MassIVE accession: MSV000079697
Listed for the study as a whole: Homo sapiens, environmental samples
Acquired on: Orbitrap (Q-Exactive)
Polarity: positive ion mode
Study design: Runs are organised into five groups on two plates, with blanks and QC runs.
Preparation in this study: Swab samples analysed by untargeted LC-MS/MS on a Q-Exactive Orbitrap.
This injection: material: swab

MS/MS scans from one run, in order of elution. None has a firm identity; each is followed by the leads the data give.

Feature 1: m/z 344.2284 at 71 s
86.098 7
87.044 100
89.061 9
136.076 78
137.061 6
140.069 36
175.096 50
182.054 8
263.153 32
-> Composition C14H34NO8+; not identified further. This scan alone may not settle the call. Confidence 0.91.
Assigned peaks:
  m/z 175.096 C8H15O4+
  m/z 87.044 C4H7O2+

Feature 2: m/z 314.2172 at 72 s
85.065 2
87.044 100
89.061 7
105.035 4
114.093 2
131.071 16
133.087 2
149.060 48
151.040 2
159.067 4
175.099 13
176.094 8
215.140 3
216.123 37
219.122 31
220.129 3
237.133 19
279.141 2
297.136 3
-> Best ion formula, uncertain: C13H32NO7+. Another ion of the same compound would help confirm this. Confidence 0.67.
Assigned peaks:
  m/z 237.133 C10H21O6+
  m/z 219.122 C10H19O5+
  m/z 216.123 C10H18NO4+
  m/z 149.060 C9H9O2+
  m/z 131.071 C6H11O3+
  m/z 89.061 C4H9O2+
  m/z 87.044 C4H7O2+

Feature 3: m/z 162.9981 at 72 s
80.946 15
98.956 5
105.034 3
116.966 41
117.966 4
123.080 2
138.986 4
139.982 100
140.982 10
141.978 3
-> Reads as inorganic or metal-containing ion. Confidence 0.80.

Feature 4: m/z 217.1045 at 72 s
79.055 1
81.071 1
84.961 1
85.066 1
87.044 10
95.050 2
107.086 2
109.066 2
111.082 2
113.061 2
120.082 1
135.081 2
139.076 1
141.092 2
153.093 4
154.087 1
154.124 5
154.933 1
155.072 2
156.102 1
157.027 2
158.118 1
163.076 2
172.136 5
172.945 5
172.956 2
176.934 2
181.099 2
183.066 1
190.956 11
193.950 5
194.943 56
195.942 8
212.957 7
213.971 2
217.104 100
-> Reads as inorganic or metal-containing ion. This scan alone may not settle the call. Confidence 0.78.

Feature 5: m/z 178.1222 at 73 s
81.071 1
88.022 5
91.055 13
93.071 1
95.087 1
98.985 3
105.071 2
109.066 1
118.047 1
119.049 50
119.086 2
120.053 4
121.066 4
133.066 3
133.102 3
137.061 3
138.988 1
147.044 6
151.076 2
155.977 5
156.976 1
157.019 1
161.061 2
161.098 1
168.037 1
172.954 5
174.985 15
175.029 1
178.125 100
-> Neutral losses: C3H9N to 119.049. Fragments with one fitting formula: 91.055 C7H7+. Possible markers: 91.055 (benzyl or tropylium).

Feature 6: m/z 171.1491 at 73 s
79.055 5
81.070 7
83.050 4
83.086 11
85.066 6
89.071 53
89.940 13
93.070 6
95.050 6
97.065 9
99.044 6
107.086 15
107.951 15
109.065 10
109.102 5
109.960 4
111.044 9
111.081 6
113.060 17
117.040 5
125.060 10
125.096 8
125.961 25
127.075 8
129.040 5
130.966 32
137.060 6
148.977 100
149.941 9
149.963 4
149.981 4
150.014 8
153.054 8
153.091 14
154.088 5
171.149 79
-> Best ion formula, uncertain: C9H19N2O+. Much of the strong signal is not assigned to this ion.

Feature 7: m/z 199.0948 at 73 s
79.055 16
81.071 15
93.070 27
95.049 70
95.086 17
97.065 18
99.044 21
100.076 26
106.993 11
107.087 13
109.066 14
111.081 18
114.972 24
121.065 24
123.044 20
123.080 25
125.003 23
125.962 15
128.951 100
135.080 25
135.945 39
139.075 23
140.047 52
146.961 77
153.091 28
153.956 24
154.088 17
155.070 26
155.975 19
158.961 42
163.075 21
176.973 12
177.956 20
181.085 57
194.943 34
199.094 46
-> Neutral losses: H2O to 181.085, 2 H2O to 163.075, CH2O2 to 153.091. Fragments with one fitting formula: 155.070 C8H11O3+, 135.080 C9H11O+, 121.065 C8H9O+, 111.081 C7H11O+.

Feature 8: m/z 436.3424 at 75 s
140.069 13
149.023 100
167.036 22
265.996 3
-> Best ion formula, uncertain: C26H46NO4+. Confidence 0.72.
Assigned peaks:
  m/z 149.023 C8H5O3+

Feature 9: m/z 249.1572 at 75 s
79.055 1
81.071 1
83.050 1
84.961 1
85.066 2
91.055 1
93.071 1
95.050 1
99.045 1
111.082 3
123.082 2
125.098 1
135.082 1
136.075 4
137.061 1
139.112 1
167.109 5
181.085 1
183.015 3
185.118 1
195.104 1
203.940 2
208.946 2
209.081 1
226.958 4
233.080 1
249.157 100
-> Composition C12H22N2NaO2+; not identified further. This scan alone may not settle the call.

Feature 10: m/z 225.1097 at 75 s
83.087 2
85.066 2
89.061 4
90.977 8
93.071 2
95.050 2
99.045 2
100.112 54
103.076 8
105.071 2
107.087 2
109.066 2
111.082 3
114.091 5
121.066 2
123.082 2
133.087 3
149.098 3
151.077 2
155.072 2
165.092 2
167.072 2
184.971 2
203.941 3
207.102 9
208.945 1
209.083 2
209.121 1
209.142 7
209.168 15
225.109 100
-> Best ion formula, uncertain: C10H18NaO4+. This scan alone may not settle the call.

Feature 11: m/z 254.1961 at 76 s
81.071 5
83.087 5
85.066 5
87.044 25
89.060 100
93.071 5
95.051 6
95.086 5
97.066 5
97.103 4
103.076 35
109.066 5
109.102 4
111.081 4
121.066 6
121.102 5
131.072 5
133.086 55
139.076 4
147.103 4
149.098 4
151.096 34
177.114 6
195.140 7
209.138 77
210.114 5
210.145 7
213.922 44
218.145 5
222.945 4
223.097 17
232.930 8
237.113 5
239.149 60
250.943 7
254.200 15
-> Best ion formula, uncertain: C11H28NO5+. Confidence 0.62.
Assigned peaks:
  m/z 209.138 C9H21O5+
  m/z 151.096 C6H15O4+
  m/z 139.076 C8H11O2+
  m/z 121.102 C9H13+
  m/z 121.066 C8H9O+
  m/z 111.081 C7H11O+
  m/z 103.076 C5H11O2+
  m/z 95.086 C7H11+
  m/z 89.060 C4H9O2+
  m/z 87.044 C4H7O2+
  m/z 83.087 C6H11+
  m/z 81.071 C6H9+

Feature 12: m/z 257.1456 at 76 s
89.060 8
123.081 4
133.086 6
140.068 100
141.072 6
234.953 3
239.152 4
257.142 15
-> Composition C10H22N2NaO4+; not identified further. This scan alone may not settle the call. Confidence 0.91.
Assigned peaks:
  m/z 140.068 C5H11NNaO2+
  m/z 89.060 C4H9O2+

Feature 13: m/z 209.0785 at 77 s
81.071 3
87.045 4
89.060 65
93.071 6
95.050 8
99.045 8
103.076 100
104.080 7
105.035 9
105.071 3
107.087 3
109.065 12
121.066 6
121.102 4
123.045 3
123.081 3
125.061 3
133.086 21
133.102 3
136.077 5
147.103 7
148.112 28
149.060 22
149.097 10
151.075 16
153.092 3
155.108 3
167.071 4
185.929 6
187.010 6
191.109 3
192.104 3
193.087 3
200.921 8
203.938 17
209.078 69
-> C9H14NaO4+; most likely C9H14O4 as [M+Na]+. No structure assigned. This scan alone may not settle the call. Confidence 0.80.
Assigned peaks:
  m/z 209.078 C9H14NaO4+ (precursor)
  m/z 151.075 C9H11O2+
  m/z 149.060 C9H9O2+
  m/z 109.065 C7H9O+
  m/z 103.076 C5H11O2+
  m/z 89.060 C4H9O2+

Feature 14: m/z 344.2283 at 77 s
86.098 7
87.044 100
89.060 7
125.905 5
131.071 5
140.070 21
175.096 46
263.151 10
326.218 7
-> Best ion formula, uncertain: C14H34NO8+. This scan alone may not settle the call. Confidence 0.86.
Assigned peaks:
  m/z 326.218 C14H32NO7+
  m/z 175.096 C8H15O4+
  m/z 131.071 C6H11O3+
  m/z 89.060 C4H9O2+
  m/z 87.044 C4H7O2+

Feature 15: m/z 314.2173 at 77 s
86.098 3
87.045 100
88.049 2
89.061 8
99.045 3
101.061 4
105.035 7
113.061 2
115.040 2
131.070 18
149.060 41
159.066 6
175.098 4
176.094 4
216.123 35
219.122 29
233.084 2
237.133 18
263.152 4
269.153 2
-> Best ion formula, uncertain: C13H32NO7+. Another ion of the same compound would help confirm this. Confidence 0.80.
Assigned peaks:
  m/z 237.133 C10H21O6+
  m/z 219.122 C10H19O5+
  m/z 216.123 C10H18NO4+
  m/z 159.066 C7H11O4+
  m/z 149.060 C9H9O2+
  m/z 131.070 C6H11O3+
  m/z 87.045 C4H7O2+

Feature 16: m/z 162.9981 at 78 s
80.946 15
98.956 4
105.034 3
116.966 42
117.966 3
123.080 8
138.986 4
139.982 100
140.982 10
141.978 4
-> Reads as inorganic or metal-containing ion. Confidence 0.80.
